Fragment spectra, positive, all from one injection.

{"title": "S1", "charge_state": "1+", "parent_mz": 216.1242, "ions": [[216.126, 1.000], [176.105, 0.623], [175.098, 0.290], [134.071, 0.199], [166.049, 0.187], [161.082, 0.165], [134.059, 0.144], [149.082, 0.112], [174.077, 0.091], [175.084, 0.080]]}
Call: Losses from the precursor: C3H6 to 174.077. Formula candidates: C11H14N5+ (score 0.67, explains 64%). The first would be C11H13N5 as [M+H]+. Under C11H14N5+: fragment formulas: 175.098 C9H11N4+, 174.077 C8H8N5+, 161.082 C8H9N4+, 149.082 C7H9N4+, 134.071 C7H8N3+. tR 10.3 min.

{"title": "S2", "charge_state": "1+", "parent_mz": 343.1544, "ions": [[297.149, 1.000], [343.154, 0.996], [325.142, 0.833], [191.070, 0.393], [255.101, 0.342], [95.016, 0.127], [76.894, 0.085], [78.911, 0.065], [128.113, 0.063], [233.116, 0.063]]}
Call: Likely formula C20H22O5 ([M+H]+, ion C20H23O5+). tR 4.4 min.
Annotated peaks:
- 191.070 = C11H11O3+
- 255.101 = C16H15O3+ loss of C4H8O2
- 297.149 = C19H21O3+ loss of CH2O2
- 343.154 = C20H23O5+ precursor
Chance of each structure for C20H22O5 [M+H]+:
- triptobenzene K, CC(C)c1cc(O)c2c(c1O)C(=O)CC1C3=C(CCC21C)C(=O)OC3 (0.24)
- CC12CC(c3ccoc3)OC(=O)C1CCC13COC(=O)C1=CCCC32 (0.07)
- CC(C)C1=C(O)C2=C(CC3=CCCC4(C)C(=O)OC(C2)C34)C(=O)C1=O (0.07)
- none of these (0.62)

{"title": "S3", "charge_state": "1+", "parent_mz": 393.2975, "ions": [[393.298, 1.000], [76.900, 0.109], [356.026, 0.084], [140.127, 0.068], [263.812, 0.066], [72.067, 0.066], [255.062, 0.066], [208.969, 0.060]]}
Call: Ion formula probably C22H42NaO4+. Another ion of the same compound would help confirm this. tR 7.2 min.

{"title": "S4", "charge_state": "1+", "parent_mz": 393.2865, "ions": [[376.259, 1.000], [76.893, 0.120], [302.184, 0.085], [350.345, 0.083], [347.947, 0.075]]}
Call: Ion formula probably C21H37N4O3+. tR 4.6 min.
Annotated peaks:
- 376.259 = C21H34N3O3+ loss of NH3

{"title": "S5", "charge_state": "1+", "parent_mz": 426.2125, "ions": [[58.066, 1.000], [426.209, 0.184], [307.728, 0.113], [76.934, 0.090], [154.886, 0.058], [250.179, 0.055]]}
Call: [M+H]+ of C21H31NO8; a weak lead is O-Desmethyltramadol glucuronide, CN(C)CC1CCCCC1(O)c1cccc(OC2OC(C(=O)O)C(O)C(O)C2O)c1 or something close to it. tR 1.1 min.
Annotated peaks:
- 58.066 = C3H8N+
- 426.209 = C21H32NO8+ precursor
Chance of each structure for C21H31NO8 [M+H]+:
- O-Desmethyltramadol glucuronide, CN(C)CC1CCCCC1(O)c1cccc(OC2OC(C(=O)O)C(O)C(O)C2O)c1 (0.66)
- none of these (0.34)

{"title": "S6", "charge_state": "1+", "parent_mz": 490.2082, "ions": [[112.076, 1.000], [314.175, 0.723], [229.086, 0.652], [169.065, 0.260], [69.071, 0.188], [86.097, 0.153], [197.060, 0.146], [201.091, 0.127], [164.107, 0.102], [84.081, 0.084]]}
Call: Likely formula C25H31NO9 ([M+H]+, ion C25H32NO9+). Class: Organooxygen compounds. tR 3.9 min.
Annotated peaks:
- 69.071 = C5H9+
- 84.081 = C5H10N+
- 86.097 = C5H12N+
- 112.076 = C6H10NO+
- 164.107 = C10H14NO+
- 169.065 = C12H9O+
- 197.060 = C13H9O2+
- 201.091 = C13H13O2+
- 229.086 = C14H13O3+
- 314.175 = C19H24NO3+
Chance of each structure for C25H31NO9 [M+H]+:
- COc1cc(C=CC=CC=CC(=O)N2CCCCC2)ccc1OC1OC(C(=O)O)C(O)C(O)C1O (in silico) (0.15)
- none of these (0.85)

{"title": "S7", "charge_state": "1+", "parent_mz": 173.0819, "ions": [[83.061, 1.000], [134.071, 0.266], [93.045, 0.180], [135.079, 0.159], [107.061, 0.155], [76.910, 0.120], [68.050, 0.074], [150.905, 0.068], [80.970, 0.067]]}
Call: Formula candidates: C9H9N4+ (score 0.78, explains 71%). The first would be C9H8N4 as [M+H]+. Under C9H9N4+: main product ions: 134.071 C7H8N3+, 107.061 C6H7N2+, 93.045 C5H5N2+, 68.050 C4H6N+. tR 0.1 min.

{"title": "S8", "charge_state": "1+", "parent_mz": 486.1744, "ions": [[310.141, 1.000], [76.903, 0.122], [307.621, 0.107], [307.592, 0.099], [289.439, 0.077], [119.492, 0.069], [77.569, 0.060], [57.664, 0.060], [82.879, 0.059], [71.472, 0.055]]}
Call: Likely formula C23H29NO9 ([M+Na]+, ion C23H29NNaO9+). Another ion of the same compound would help confirm this. tR 3.3 min.
Annotated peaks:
- 310.141 = C17H21NNaO3+

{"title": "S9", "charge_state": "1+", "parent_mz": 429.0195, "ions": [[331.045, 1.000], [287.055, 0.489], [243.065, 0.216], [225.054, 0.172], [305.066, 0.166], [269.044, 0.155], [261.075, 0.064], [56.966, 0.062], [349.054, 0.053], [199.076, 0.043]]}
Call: Formula candidates: C10H15N4O11P2+ (score 0.23, explains 83%); C13H18ClN2O8S2+ (score 0.13, explains 86%). tR 0.4 min.

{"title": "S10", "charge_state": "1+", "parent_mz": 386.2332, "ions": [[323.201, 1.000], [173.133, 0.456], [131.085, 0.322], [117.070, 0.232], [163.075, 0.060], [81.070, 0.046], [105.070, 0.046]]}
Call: [M+NH4]+ of C23H28O4; best candidate, uncertain: CC(C(=O)O)c1ccc(CCCCCc2ccc(C(C)C(=O)O)cc2)cc1. Class: Prenol lipids. tR 5.0 min.
Annotated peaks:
- 81.070 = C6H9+
- 105.070 = C8H9+
- 117.070 = C9H9+
- 131.085 = C10H11+
- 163.075 = C10H11O2+
- 173.133 = C13H17+
- 323.201 = C22H27O2+ loss of CH5NO2
Chance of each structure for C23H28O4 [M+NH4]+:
- CC(C(=O)O)c1ccc(CCCCCc2ccc(C(C)C(=O)O)cc2)cc1 (0.53)
- 2-[4-[7-[4-(carboxymethyl)phenyl]heptyl]phenyl]acetic acid, O=C(O)Cc1ccc(CCCCCCCc2ccc(CC(=O)O)cc2)cc1 (0.09)
- CC(C(=O)O)c1ccc(CC(C)(C)Cc2ccc(C(C)C(=O)O)cc2)cc1 (0.05)
- none of these (0.33)

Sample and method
Organism or sample type: Homo sapiens
Mass spectrometer: Q Exactive
Time: visit T3
Treatment: anti-inflammatory diet
Method: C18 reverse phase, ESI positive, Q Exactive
Clinical group: rheumatoid arthritis
Extract: methanol-water (1:1)
Material: blood plasma
Dataset: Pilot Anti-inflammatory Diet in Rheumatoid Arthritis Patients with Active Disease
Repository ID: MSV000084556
